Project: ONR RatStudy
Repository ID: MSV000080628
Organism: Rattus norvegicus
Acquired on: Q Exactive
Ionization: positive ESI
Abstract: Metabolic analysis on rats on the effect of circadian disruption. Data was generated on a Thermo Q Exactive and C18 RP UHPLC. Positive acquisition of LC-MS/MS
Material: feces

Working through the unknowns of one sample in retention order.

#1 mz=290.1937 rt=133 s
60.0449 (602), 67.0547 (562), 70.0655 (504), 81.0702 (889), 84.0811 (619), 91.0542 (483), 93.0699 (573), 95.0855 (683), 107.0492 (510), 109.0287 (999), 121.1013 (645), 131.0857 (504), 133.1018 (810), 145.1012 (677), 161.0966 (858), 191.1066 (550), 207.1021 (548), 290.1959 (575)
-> Small ions: 145.1012 C11H13+, 133.1018 C10H13+, 131.0857 C10H11+, 121.1013 C9H13+, 95.0855 C7H11+, 93.0699 C7H9+, 91.0542 C7H7+, 84.0811 C5H10N+, 81.0702 C6H9+, 70.0655 C4H8N+, 67.0547 C5H7+, 60.0449 C2H6NO+. Often a marker: 91.0542 (benzyl or tropylium), 84.0811 (lysine or pipecolate immonium), 70.0655 (proline immonium); isomers are possible.

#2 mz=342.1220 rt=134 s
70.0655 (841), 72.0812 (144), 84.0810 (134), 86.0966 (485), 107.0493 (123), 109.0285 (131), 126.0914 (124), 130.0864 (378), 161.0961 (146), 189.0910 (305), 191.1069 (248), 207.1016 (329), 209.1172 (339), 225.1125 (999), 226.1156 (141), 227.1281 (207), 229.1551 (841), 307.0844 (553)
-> Ion formula probably C12H24NO8S+. Some main peaks are unassigned, so the spectrum may be mixed.

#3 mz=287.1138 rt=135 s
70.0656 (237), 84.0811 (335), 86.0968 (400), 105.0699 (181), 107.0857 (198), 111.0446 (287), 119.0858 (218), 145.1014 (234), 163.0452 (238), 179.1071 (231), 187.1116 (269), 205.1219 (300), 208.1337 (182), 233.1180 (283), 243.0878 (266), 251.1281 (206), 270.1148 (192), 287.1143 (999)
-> Small ions: 145.1014 C11H13+, 119.0858 C9H11+, 111.0446 C6H7O2+, 107.0857 C8H11+, 105.0699 C8H9+, 86.0968 C5H12N+, 84.0811 C5H10N+, 70.0656 C4H8N+. Often a marker: 86.0968 (leucine or isoleucine immonium), 84.0811 (lysine or pipecolate immonium), 70.0656 (proline immonium); isomers are possible. Tentative formulas, best first: C14H15N4O3+, score 0.13.

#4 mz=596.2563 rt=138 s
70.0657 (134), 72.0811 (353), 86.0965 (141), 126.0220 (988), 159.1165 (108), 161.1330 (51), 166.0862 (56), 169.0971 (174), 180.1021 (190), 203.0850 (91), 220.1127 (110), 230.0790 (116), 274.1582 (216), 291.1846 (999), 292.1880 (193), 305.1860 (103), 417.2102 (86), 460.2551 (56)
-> Ion formula probably C26H46NO10S2+.
Peaks: 274.1582 C20H20N+ | 220.1127 C16H14N+ | 203.0850 C16H11+ | 180.1021 C10H14NO2+ | 166.0862 C9H12NO2+ | 161.1330 C12H17+ | 159.1165 C12H15+ | 126.0220 C2H8NO3S+ | 86.0965 C5H12N+ | 72.0811 C4H10N+ | 70.0657 C4H8N+

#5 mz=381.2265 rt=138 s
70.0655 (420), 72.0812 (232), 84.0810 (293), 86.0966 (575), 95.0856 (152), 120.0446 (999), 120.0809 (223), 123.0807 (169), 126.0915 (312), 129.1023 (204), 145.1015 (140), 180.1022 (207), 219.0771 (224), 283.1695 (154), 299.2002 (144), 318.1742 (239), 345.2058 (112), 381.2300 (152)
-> Precursor loses 2 H2O to 345.2058. Small ions: 145.1015 C11H13+, 120.0809 C8H10N+, 95.0856 C7H11+, 86.0966 C5H12N+, 84.0810 C5H10N+, 72.0812 C4H10N+, 70.0655 C4H8N+. Often a marker: 120.0809 (phenylalanine immonium), 86.0966 (leucine or isoleucine immonium), 84.0810 (lysine or pipecolate immonium); isomers are possible.

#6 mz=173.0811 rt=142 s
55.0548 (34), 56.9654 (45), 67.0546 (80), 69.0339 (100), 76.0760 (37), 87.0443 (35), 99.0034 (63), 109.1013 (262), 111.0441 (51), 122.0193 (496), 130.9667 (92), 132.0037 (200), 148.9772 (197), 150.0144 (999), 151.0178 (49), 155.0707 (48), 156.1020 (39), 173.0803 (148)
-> Ion formula probably C8H13O4+. May be an in-source fragment. Some main peaks are unassigned, so the spectrum may be mixed.

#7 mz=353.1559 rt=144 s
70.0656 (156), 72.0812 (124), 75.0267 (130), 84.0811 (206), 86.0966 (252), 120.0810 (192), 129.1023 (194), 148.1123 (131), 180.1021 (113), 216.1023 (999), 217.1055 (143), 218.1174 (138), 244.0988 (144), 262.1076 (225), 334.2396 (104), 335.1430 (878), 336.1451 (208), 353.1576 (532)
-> Small ions: 148.1123 C10H14N+, 120.0810 C8H10N+, 86.0966 C5H12N+, 84.0811 C5H10N+, 72.0812 C4H10N+, 70.0656 C4H8N+. Often a marker: 120.0810 (phenylalanine immonium), 86.0966 (leucine or isoleucine immonium), 84.0811 (lysine or pipecolate immonium); isomers are possible.

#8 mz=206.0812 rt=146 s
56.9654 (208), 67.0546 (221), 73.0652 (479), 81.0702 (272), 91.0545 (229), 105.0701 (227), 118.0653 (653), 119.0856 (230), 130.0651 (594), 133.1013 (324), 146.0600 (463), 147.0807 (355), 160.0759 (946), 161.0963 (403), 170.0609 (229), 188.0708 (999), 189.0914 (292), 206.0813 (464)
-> Likely Indolelactic acid, O=C(O)C(O)Cc1c[nH]c2ccccc12 (C11H11NO3, [M+H]+).
Chance of each structure for C11H11NO3 [M+H]+: 0.82 Indolelactic acid, O=C(O)C(O)Cc1c[nH]c2ccccc12 | 0.18 other
Peaks: 206.0813 C11H12NO3+ precursor | 188.0708 C11H10NO2+ | 170.0609 C11H8NO+ | 160.0759 C10H10NO+ | 147.0807 C10H11O+ | 146.0600 C9H8NO+ | 130.0651 C9H8N+ indolylmethyl (quinolinium) | 119.0856 C9H11+ | 118.0653 C8H8N+ (piece *c1c[nH]c2ccccc12) | 105.0701 C8H9+ | 91.0545 C7H7+ | 81.0702 C6H9+ | 67.0546 C5H7+

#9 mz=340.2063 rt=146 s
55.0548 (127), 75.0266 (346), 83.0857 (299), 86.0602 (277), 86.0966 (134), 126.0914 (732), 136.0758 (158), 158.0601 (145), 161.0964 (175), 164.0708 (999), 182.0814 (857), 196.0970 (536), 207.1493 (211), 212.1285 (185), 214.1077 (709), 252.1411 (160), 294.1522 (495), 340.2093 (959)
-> Small ions: 86.0966 C5H12N+, 86.0602 C4H8NO+, 83.0857 C6H11+, 55.0548 C4H7+.

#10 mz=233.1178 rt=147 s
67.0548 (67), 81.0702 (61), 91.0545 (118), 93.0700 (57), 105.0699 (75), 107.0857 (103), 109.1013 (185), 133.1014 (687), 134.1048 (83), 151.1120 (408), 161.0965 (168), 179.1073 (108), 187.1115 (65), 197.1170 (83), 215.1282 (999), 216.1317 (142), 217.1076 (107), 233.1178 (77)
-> Composition C14H17O3+; not identified further.
Peaks: 233.1178 C14H17O3+ precursor | 187.1115 C13H15O+ | 179.1073 C11H15O2+ | 161.0965 C11H13O+ | 151.1120 C10H15O+ | 133.1014 C10H13+ | 109.1013 C8H13+ | 107.0857 C8H11+ | 105.0699 C8H9+ | 93.0700 C7H9+ | 91.0545 C7H7+ | 81.0702 C6H9+ | 67.0548 C5H7+

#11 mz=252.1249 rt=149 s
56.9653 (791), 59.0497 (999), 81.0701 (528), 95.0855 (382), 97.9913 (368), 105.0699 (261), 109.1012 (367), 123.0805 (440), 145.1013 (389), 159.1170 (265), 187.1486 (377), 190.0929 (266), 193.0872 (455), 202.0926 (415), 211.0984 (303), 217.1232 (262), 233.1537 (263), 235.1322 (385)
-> Small ions: 159.1170 C12H15+, 145.1013 C11H13+, 109.1012 C8H13+, 105.0699 C8H9+, 95.0855 C7H11+, 81.0701 C6H9+, 59.0497 C3H7O+.

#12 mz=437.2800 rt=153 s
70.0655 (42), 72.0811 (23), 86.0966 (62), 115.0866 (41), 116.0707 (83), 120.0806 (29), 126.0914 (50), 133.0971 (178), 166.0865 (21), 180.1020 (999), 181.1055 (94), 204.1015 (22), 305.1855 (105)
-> C27H37N2O3+; most likely C27H36N2O3 as [M+H]+. No structure assigned.
Peaks: 305.1855 C17H25N2O3+ | 180.1020 C10H14NO2+ | 133.0971 C5H13N2O2+ | 126.0914 C7H12NO+ | 116.0707 C5H10NO2+ | 115.0866 C5H11N2O+ | 86.0966 C5H12N+ | 70.0655 C4H8N+

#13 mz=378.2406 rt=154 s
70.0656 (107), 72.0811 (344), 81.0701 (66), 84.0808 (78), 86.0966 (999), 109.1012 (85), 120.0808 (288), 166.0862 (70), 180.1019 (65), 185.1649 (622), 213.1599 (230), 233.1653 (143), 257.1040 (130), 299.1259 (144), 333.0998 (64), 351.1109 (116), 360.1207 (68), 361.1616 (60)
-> Tentatively Val-Ile-Phe, CCC(C)C(NC(=O)C(N)C(C)C)C(=O)NC(Cc1ccccc1)C(=O)O or a related isomer (C20H31N3O4, [M+H]+).
Chance of each structure for C20H31N3O4 [M+H]+: 0.19 Val-Leu-Phe, CC(C)CC(NC(=O)C(N)C(C)C)C(=O)NC(Cc1ccccc1)C(=O)O | 0.08 Val-Ile-Phe, CCC(C)C(NC(=O)C(N)C(C)C)C(=O)NC(Cc1ccccc1)C(=O)O | 0.73 other
Peaks: 233.1653 C14H21N2O+ | 213.1599 C11H21N2O2+ | 185.1649 C10H21N2O+ | 180.1019 C10H14NO2+ | 166.0862 C9H12NO2+ | 120.0808 C8H10N+ | 109.1012 C8H13+ | 86.0966 C5H12N+ | 84.0808 C5H10N+ | 81.0701 C6H9+ | 72.0811 C4H10N+ | 70.0656 C4H8N+

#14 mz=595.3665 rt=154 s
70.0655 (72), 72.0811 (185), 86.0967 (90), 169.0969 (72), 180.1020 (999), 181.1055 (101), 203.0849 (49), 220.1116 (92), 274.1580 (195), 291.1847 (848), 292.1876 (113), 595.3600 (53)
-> Small ions: 86.0967 C5H12N+, 72.0811 C4H10N+, 70.0655 C4H8N+.

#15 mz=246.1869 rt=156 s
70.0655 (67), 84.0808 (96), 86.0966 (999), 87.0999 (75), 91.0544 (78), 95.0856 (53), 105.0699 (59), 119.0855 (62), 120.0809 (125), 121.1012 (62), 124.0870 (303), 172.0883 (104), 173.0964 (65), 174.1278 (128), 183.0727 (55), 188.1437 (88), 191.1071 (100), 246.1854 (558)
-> Small ions: 174.1278 C12H16N+, 121.1012 C9H13+, 120.0809 C8H10N+, 119.0855 C9H11+, 105.0699 C8H9+, 95.0856 C7H11+, 91.0544 C7H7+, 86.0966 C5H12N+, 84.0808 C5H10N+, 70.0655 C4H8N+. Often a marker: 86.0966 (leucine or isoleucine immonium); isomers are possible.

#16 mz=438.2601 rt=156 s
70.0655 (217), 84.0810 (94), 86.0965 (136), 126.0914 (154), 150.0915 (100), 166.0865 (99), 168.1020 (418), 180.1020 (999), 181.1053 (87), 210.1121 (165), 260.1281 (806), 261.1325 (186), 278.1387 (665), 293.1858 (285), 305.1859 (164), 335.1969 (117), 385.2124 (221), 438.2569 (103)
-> Ion formula probably C22H36N3O6+.
Peaks: 438.2569 C22H36N3O6+ precursor | 385.2124 C22H29N2O4+ | 335.1969 C18H27N2O4+ | 305.1859 C17H25N2O3+ | 293.1858 C16H25N2O3+ | 278.1387 C15H20NO4+ | 260.1281 C15H18NO3+ | 210.1121 C11H16NO3+ | 180.1020 C10H14NO2+ | 168.1020 C9H14NO2+ | 166.0865 C9H12NO2+ | 150.0915 C9H12NO+ | 126.0914 C7H12NO+ | 86.0965 C5H12N+ | 84.0810 C5H10N+ | 70.0655 C4H8N+

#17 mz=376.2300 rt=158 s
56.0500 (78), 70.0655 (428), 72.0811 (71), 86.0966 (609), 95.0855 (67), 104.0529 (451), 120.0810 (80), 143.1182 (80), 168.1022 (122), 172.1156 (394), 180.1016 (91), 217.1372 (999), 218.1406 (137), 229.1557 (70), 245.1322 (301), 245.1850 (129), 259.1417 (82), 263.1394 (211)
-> Small ions: 120.0810 C8H10N+, 95.0855 C7H11+, 86.0966 C5H12N+, 72.0811 C4H10N+, 70.0655 C4H8N+, 56.0500 C3H6N+. Often a marker: 86.0966 (leucine or isoleucine immonium), 70.0655 (proline immonium); isomers are possible.

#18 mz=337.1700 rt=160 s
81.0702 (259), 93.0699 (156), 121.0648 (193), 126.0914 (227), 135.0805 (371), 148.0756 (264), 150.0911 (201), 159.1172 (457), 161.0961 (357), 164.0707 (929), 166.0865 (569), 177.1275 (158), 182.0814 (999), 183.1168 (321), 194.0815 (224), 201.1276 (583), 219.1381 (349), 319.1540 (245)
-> Small ions: 159.1172 C12H15+, 93.0699 C7H9+, 81.0702 C6H9+. Tentative formulas, best first: C18H26ClN2O2+, score 0.12.

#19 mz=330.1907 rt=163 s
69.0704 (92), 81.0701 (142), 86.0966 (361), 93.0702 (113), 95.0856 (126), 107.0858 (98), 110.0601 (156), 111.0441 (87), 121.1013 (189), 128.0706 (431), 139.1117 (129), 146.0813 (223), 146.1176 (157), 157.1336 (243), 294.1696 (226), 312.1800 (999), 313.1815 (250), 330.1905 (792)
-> Composition C16H28NO6+; not identified further. This scan alone may not settle the call.
Peaks: 330.1905 C16H28NO6+ precursor | 312.1800 C16H26NO5+ | 294.1696 C16H24NO4+ | 146.1176 C7H16NO2+ | 146.0813 C6H12NO3+ | 139.1117 C9H15O+ | 128.0706 C6H10NO2+ | 121.1013 C9H13+ | 111.0441 C6H7O2+ | 110.0601 C6H8NO+ | 107.0858 C8H11+ | 95.0856 C7H11+ | 93.0702 C7H9+ | 86.0966 C5H12N+ | 81.0701 C6H9+ | 69.0704 C5H9+

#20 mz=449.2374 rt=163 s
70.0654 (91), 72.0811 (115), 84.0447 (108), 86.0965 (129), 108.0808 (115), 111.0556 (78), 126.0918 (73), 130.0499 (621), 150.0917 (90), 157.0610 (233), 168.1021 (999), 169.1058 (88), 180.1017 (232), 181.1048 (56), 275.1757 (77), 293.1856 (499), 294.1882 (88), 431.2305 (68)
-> Small ions: 130.0499 C5H8NO3+, 126.0918 C7H12NO+, 111.0556 C5H7N2O+, 108.0808 C7H10N+, 86.0965 C5H12N+, 84.0447 C4H6NO+, 72.0811 C4H10N+, 70.0654 C4H8N+. Tentative formulas, best first: C22H33N4O6+, score 0.10.

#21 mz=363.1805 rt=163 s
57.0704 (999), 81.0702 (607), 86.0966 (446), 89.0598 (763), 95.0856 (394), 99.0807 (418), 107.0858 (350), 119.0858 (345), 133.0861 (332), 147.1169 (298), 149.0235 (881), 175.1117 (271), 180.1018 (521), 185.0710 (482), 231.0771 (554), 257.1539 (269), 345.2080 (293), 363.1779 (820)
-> Small ions: 147.1169 C11H15+, 119.0858 C9H11+, 107.0858 C8H11+, 95.0856 C7H11+, 89.0598 C4H9O2+, 86.0966 C5H12N+, 81.0702 C6H9+, 57.0704 C4H9+. Often a marker: 89.0598 (polyethylene glycol unit), 86.0966 (leucine or isoleucine immonium); isomers are possible.

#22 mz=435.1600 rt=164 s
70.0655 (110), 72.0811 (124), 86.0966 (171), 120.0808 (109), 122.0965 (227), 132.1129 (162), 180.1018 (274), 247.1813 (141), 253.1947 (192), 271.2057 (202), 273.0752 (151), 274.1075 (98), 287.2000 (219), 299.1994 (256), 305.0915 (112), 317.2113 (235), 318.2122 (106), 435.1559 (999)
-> Small ions: 132.1129 C5H14N3O+, 122.0965 C8H12N+, 120.0808 C8H10N+, 86.0966 C5H12N+, 72.0811 C4H10N+, 70.0655 C4H8N+. Often a marker: 120.0808 (phenylalanine immonium), 86.0966 (leucine or isoleucine immonium), 70.0655 (proline immonium); isomers are possible.

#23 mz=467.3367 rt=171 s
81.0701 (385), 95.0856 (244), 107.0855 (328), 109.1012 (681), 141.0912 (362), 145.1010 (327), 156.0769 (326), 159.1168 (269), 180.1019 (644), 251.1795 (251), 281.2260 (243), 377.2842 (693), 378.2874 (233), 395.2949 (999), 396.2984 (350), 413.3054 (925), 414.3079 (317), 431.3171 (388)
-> Precursor loses 2 H2O to 431.3171, 3 H2O to 413.3054. Small ions: 159.1168 C12H15+, 145.1010 C11H13+, 109.1012 C8H13+, 107.0855 C8H11+, 95.0856 C7H11+, 81.0701 C6H9+.

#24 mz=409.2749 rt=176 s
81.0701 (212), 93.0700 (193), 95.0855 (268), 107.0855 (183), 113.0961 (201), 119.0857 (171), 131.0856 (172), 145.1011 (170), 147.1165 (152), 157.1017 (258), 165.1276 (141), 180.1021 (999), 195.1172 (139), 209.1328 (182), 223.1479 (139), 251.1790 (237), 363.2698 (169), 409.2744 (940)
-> Precursor loses CH2O2 to 363.2698. Small ions: 157.1017 C12H13+, 147.1165 C11H15+, 145.1011 C11H13+, 131.0856 C10H11+, 119.0857 C9H11+, 107.0855 C8H11+, 95.0855 C7H11+, 93.0700 C7H9+, 81.0701 C6H9+.

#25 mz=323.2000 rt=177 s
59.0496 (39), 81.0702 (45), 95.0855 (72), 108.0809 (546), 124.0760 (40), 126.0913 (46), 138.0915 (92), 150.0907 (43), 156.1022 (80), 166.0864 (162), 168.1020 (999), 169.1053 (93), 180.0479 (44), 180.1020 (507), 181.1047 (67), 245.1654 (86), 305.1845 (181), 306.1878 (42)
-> Small ions: 108.0809 C7H10N+, 95.0855 C7H11+.
